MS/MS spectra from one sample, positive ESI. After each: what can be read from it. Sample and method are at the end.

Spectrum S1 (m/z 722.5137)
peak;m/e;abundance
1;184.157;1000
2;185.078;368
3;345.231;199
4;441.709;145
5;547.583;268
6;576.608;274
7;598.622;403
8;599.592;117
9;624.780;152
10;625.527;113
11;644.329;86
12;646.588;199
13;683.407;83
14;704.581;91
Ion formula probably C41H73NO7P+. tR 51.3 min.

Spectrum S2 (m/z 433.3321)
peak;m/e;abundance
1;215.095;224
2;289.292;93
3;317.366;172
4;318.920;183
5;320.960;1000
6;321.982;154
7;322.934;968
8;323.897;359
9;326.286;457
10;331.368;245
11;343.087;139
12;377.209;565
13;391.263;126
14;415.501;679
Ion formula probably C27H45O4+. This spectrum alone may not be enough to confirm it. tR 51.5 min.

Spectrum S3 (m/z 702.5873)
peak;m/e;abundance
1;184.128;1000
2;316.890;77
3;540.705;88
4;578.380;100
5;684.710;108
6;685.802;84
The ion is C40H80NO8+. This scan alone may not settle the call. Some main peaks are unassigned, so the spectrum may be mixed. tR 51.8 min.

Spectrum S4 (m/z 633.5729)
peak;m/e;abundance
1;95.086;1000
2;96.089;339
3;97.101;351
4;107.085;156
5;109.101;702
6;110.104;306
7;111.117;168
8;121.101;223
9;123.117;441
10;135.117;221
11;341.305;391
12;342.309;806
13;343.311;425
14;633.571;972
Ion formula probably C41H75O4+. tR 52.0 min.

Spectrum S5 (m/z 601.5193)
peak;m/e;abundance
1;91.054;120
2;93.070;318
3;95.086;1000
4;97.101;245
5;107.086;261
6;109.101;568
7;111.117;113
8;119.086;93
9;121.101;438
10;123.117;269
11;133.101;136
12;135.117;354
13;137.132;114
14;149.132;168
C39H69O4+; most likely C39H70O5 as [M+H-H2O]+. No structure assigned. tR 52.5 min.
Peaks:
91.054: C7H7+
93.070: C7H9+
95.086: C7H11+
97.101: C7H13+
107.086: C8H11+
109.101: C8H13+
111.117: C8H15+
119.086: C9H11+
121.101: C9H13+
123.117: C9H15+
133.101: C10H13+
135.117: C10H15+
137.132: C10H17+
149.132: C11H17+

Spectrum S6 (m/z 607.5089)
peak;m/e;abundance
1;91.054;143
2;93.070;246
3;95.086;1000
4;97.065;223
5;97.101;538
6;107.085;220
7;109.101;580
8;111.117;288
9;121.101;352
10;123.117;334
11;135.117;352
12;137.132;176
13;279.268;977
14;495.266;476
Ion formula probably C41H67O3+. tR 53.0 min.
Peaks:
91.054: C7H7+
93.070: C7H9+
95.086: C7H11+
97.065: C6H9O+
97.101: C7H13+
107.085: C8H11+
109.101: C8H13+
111.117: C8H15+
121.101: C9H13+
123.117: C9H15+
135.117: C10H15+
137.132: C10H17+
279.268: C19H35O+

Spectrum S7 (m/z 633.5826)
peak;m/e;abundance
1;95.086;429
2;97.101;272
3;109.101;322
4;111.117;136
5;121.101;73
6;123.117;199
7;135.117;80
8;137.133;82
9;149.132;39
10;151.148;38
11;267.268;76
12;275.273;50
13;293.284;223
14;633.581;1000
Ion formula probably C41H77O4+. tR 53.1 min.
Peaks:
95.086: C7H11+
97.101: C7H13+
109.101: C8H13+
111.117: C8H15+
121.101: C9H13+
123.117: C9H15+
135.117: C10H15+
137.133: C10H17+
149.132: C11H17+
151.148: C11H19+
267.268: C18H35O+
275.273: C20H35+
293.284: C20H37O+
633.581: precursor

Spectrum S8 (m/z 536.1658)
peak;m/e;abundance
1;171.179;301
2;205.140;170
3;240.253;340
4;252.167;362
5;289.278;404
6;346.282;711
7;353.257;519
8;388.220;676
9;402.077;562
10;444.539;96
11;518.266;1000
Reads as siloxane background ion. This scan alone may not settle the call. tR 53.5 min.

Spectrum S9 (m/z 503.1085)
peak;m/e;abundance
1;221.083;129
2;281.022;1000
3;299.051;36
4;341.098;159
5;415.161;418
Reads as siloxane background ion. This scan alone may not settle the call. tR 53.6 min.

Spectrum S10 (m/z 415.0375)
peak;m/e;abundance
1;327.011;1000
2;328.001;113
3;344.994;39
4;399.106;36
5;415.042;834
Reads as inorganic or metal-containing ion. This scan alone may not settle the call. tR 53.6 min.

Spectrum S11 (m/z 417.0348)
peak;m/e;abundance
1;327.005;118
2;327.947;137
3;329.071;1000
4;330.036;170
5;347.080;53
Reads as inorganic or metal-containing ion. This scan alone may not settle the call. tR 53.6 min.

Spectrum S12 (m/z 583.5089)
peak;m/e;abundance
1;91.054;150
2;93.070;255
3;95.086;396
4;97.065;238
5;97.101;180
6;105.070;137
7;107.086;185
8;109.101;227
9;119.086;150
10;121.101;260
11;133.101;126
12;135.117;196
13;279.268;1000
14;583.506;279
Ion formula probably C39H67O3+. tR 53.7 min.
Peaks:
91.054: C7H7+
93.070: C7H9+
95.086: C7H11+
97.065: C6H9O+
97.101: C7H13+
105.070: C8H9+
107.086: C8H11+
109.101: C8H13+
119.086: C9H11+
121.101: C9H13+
133.101: C10H13+
135.117: C10H15+
279.268: C19H35O+
583.506: precursor

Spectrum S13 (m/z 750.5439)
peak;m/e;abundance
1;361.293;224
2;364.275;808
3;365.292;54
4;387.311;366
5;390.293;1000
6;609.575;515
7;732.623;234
The ion is C43H77NO7P+. Likely class: Glycerophospholipids. This scan alone may not settle the call. tR 53.8 min.

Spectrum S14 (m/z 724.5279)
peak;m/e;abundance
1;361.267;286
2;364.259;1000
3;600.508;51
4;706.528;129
The ion is C41H75NO7P+. tR 54.2 min.

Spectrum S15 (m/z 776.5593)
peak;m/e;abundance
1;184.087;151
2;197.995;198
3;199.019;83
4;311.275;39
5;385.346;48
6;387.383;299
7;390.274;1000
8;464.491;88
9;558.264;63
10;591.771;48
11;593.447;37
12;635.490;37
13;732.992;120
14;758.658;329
Ion formula probably C45H79NO7P+. tR 54.3 min.

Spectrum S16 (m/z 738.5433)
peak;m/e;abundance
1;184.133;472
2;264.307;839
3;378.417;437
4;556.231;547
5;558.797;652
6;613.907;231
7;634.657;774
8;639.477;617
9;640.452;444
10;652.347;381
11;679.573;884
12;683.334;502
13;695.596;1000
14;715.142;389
Ion formula probably C42H77NO7P+. tR 54.9 min.

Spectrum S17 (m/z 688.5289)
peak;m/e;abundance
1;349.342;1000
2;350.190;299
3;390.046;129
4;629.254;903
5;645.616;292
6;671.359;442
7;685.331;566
The ion is C38H75NO7P+. This scan alone may not settle the call. tR 54.9 min.

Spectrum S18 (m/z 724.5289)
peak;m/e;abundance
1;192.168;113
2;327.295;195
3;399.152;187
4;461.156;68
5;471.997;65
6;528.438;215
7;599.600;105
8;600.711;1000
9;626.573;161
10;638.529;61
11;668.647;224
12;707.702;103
The ion is C41H75NO7P+. This scan alone may not settle the call. tR 55.3 min.

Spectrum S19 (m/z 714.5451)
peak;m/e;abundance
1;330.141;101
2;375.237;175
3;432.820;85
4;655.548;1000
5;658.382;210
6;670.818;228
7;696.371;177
The ion is C40H77NO7P+. This scan alone may not settle the call. tR 55.4 min.

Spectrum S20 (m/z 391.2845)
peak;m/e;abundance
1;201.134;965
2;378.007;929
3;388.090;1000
Ion formula probably C24H39O4+. tR 55.5 min.

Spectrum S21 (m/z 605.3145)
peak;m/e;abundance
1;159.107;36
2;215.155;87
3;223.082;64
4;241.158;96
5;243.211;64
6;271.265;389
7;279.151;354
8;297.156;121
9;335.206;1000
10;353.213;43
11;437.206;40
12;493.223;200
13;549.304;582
Likely Bis (2,4-di-tert-butylphenyl) pentaerythritol diphosphite, CC(C)(C)c1ccc(OP2OCC3(CO2)COP(Oc2ccc(C(C)(C)C)cc2C(C)(C)C)OC3)c(C(C)(C)C)c1 (C33H50O6P2, [M+H]+). Likely class: Benzene and substituted derivatives. This scan alone may not settle the call. tR 55.7 min.
Peaks:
241.158: C17H21O+
243.211: C18H27+
353.213: C23H29O3+
Chance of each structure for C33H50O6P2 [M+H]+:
Bis (2,4-di-tert-butylphenyl) pentaerythritol diphosphite, CC(C)(C)c1ccc(OP2OCC3(CO2)COP(Oc2ccc(C(C)(C)C)cc2C(C)(C)C)OC3)c(C(C)(C)C)c1 (73%)
none of these (27%)

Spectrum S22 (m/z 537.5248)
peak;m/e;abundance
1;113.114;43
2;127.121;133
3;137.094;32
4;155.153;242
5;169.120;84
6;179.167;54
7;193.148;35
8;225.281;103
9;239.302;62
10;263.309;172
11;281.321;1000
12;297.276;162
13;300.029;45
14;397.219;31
Ranked ion formulas (unconfirmed): C35H69O3+ (score 0.09, explains 20%). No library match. tR 55.8 min.

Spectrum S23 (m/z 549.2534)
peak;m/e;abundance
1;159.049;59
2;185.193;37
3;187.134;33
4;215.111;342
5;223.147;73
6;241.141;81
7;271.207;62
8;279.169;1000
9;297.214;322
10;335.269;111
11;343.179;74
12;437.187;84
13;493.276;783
The ion is C29H43O6P2+. This scan alone may not settle the call. tR 55.8 min.

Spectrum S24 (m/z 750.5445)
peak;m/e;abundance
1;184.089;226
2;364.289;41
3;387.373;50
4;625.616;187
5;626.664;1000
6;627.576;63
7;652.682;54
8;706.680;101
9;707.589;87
The ion is C43H77NO7P+. This scan alone may not settle the call. Some main peaks are unassigned, so the spectrum may be mixed. tR 55.9 min.

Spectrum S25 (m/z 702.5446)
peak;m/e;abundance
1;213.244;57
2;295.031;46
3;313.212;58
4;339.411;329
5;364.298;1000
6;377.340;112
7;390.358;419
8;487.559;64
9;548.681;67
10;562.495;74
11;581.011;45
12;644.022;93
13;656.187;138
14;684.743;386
Likely the lipid PE 34:0 (C39H78NO8P, [M+H-H2O]+). tR 56.2 min.
Peaks:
364.298: C19H43NO3P+
390.358: C22H48NO4+
562.495: C32H69NO4P+

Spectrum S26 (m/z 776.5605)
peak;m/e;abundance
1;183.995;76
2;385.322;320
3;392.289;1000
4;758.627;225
The ion is C45H79NO7P+. This scan alone may not settle the call. tR 56.4 min.

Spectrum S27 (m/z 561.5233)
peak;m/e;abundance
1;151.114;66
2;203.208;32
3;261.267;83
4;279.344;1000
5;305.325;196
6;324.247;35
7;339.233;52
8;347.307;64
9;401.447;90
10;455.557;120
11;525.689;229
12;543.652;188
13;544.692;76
Ion formula probably C37H69O3+. This scan alone may not settle the call. Some main peaks are unassigned, so the spectrum may be mixed. tR 56.5 min.

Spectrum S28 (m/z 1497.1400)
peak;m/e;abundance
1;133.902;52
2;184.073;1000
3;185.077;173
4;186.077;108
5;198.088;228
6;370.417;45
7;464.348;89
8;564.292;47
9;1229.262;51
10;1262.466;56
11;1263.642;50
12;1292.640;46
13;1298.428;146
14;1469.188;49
Ion formula probably C84H160N3O14P2+. tR 56.7 min.
Peaks:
184.073: C5H15NO4P+
198.088: C6H17NO4P+
370.417: C23H52N3+
464.348: C26H46N3O4+

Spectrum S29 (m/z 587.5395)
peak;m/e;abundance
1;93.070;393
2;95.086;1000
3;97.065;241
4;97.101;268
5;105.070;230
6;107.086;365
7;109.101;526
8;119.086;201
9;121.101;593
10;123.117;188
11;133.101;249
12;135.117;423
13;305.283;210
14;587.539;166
Ion formula probably C39H71O3+. tR 56.8 min.
Peaks:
93.070: C7H9+
95.086: C7H11+
97.065: C6H9O+
97.101: C7H13+
105.070: C8H9+
107.086: C8H11+
109.101: C8H13+
119.086: C9H11+
121.101: C9H13+
123.117: C9H15+
133.101: C10H13+
135.117: C10H15+
305.283: C21H37O+
587.539: precursor

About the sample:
Source: Homo sapiens
Acquired on: LTQ Orbitrap Velos
Treatment: mock infection
Material: cultured lung cells, lipid extract
Method: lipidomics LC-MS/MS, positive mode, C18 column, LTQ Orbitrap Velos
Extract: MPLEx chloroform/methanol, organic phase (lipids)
Strain: Calu-3
Time: 0 h
Project: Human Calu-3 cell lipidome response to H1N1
